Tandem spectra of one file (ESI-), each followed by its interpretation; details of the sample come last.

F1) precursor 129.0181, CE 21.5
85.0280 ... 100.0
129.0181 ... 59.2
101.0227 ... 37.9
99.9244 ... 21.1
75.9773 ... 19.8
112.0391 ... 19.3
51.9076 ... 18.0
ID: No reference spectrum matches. No formula scored well. Precursor loses CO to 101.0227, CO2 to 85.0280. The spectrum may be mixed. RT = 1884 s

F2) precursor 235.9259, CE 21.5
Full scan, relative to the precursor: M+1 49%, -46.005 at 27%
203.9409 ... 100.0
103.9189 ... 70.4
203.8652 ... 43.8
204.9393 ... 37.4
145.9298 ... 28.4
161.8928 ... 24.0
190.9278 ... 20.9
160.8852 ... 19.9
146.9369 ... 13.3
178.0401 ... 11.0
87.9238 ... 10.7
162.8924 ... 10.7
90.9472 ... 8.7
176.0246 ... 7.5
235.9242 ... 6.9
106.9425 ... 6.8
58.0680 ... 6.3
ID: Reads as inorganic or metal-containing ion. RT = 1882 s

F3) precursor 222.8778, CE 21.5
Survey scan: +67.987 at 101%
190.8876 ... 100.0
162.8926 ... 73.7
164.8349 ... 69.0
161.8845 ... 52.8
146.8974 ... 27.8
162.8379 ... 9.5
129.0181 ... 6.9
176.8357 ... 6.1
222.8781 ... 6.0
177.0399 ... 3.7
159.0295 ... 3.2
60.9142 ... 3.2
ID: Reads as inorganic or metal-containing ion. RT = 1884 s

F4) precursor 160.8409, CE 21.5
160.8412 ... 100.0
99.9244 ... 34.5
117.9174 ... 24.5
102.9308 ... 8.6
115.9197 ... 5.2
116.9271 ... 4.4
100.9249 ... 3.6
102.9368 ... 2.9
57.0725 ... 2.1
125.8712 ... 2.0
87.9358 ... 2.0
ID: Reads as inorganic or metal-containing ion. The spectrum may be mixed. RT = 1884 s

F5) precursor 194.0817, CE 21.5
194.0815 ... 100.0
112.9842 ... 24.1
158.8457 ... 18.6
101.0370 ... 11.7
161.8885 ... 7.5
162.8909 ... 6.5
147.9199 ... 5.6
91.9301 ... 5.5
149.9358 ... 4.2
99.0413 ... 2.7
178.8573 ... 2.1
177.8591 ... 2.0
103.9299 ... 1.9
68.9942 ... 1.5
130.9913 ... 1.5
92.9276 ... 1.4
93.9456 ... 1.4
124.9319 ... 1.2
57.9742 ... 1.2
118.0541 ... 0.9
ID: Reads as inorganic or metal-containing ion. A better scan would help confirm this. The spectrum may be mixed. RT = 1882 s

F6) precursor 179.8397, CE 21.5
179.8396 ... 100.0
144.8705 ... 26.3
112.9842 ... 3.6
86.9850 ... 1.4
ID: Reads as inorganic or metal-containing ion. RT = 1884 s

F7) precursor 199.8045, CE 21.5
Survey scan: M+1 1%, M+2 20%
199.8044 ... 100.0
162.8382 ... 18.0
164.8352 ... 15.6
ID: Reads as inorganic or metal-containing ion. A better scan would help confirm this. RT = 1882 s

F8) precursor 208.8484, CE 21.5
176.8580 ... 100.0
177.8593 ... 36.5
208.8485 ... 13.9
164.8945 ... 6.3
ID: Reads as inorganic or metal-containing ion. RT = 1881 s

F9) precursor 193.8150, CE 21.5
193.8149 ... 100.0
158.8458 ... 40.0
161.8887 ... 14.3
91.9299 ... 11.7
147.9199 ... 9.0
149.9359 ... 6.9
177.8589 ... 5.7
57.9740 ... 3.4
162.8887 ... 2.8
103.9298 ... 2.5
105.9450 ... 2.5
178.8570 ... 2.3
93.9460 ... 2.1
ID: Reads as inorganic or metal-containing ion. The spectrum may be mixed. RT = 1883 s

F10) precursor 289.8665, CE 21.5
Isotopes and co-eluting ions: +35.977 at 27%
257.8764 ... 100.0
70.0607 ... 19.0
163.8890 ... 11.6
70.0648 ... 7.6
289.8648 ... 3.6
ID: Reads as inorganic or metal-containing ion. RT = 1883 s

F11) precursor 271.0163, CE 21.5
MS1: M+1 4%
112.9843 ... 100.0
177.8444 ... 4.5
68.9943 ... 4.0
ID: Reads as inorganic or metal-containing ion. A better scan would help confirm this. RT = 1886 s

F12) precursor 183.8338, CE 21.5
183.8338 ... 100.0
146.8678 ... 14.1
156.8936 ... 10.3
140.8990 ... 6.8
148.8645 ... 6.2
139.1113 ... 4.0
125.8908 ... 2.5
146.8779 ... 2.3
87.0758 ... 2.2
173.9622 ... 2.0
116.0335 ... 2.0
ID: Reads as inorganic or metal-containing ion. RT = 1885 s

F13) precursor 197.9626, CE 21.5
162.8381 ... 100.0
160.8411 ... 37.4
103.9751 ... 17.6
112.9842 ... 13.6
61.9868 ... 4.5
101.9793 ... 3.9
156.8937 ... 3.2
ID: Reads as inorganic or metal-containing ion. The spectrum may be mixed. RT = 1886 s

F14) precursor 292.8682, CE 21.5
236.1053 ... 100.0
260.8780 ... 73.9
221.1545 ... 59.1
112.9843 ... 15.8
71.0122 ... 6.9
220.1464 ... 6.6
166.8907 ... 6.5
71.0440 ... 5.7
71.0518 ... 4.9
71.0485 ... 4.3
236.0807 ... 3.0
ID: Reads as inorganic or metal-containing ion. A better scan would help confirm this. The spectrum may be mixed. RT = 1885 s

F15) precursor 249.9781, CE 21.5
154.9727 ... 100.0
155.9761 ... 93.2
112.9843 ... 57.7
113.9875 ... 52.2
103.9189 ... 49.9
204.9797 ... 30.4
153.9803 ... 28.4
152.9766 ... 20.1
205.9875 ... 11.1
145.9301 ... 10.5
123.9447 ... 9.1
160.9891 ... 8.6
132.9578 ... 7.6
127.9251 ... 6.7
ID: Reads as inorganic or metal-containing ion. The spectrum may be mixed. RT = 1884 s

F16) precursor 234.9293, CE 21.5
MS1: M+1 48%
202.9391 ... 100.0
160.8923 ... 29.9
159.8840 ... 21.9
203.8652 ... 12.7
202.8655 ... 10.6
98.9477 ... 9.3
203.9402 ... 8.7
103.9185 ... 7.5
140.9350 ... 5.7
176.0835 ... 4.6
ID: Reads as inorganic or metal-containing ion. RT = 1882 s

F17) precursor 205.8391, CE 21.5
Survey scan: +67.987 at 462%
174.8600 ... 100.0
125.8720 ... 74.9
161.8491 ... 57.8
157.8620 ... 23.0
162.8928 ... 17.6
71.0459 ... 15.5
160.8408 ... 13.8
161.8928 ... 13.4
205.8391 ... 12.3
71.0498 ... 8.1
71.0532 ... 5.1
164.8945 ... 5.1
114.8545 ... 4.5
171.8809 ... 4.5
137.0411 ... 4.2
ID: Reads as inorganic or metal-containing ion. RT = 1882 s

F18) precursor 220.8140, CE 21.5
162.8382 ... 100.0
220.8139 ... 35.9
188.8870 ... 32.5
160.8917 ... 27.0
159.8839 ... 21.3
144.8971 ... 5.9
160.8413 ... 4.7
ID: Reads as inorganic or metal-containing ion. RT = 1886 s

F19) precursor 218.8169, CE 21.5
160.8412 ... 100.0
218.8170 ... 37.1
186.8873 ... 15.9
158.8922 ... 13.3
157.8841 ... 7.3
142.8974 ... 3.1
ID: Reads as inorganic or metal-containing ion. RT = 1886 s

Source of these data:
Source: Solanum lycopersicum
Acquired on: Thermo Q Exactive Plus Orbitrap
Study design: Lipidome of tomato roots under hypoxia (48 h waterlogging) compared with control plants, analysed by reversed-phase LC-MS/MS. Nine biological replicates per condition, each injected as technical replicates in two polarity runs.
Sample metadata: material: roots; method: C30 reversed phase, negative mode; strain: Moneymaker; extract: isopropanol/chloroform/methanol lipid extraction; treatment: control (no waterlogging)
Data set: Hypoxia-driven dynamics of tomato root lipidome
